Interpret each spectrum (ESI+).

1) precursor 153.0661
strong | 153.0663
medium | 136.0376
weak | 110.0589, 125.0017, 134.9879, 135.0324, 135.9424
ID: Likely formula C7H8N2O2 ([M+H]+, ion C7H9N2O2+). It comes off at 0.9 min.

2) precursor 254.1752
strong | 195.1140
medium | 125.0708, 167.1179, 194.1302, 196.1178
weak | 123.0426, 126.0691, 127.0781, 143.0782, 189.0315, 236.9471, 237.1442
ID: Best ion formula, uncertain: C14H24NO3+. The call may need more than this one scan. It comes off at 1.5 min.

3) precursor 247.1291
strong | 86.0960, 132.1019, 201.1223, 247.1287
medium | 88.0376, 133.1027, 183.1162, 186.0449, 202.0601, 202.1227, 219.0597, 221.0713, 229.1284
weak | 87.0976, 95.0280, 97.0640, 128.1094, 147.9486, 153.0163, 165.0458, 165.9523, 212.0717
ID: Best ion formula, uncertain: C10H19N2O5+. This ion alone may not settle the call. Confidence 0.90. It comes off at 2.0 min.
Peak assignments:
  m/z 86.0960 C5H12N+
  m/z 97.0640 C6H9O+
  m/z 132.1019 C6H14NO2+
  m/z 201.1223 C9H17N2O3+
  m/z 247.1287 precursor

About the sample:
Sample origin: Homo sapiens
Instrument: maXis impact HD
Preparation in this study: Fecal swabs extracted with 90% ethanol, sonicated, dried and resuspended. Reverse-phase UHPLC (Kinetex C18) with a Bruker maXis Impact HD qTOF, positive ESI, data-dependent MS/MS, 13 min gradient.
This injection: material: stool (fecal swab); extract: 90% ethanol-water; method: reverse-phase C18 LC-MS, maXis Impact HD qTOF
Title: American Gut Phase 1 - Metabolomics
